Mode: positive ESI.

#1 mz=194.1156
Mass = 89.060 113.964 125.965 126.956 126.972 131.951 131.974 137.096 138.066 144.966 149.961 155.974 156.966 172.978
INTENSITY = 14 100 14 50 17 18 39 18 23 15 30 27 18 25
Reads as inorganic or metal-containing ion. Elutes at 3.7 min.

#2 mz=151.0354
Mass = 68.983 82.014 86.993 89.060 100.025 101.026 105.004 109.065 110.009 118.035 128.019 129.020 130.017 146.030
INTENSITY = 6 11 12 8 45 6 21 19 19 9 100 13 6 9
Reads as magnesium adduct ion (MgC5H7N2O2+). Elutes at 3.7 min.

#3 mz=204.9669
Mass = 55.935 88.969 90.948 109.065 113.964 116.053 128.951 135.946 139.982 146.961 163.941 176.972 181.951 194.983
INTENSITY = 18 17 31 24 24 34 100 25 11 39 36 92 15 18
Reads as inorganic or metal-containing ion. Elutes at 3.7 min.

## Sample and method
Instrument: Q Exactive
Study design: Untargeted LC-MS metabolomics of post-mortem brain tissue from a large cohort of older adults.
Run type: blank
Study: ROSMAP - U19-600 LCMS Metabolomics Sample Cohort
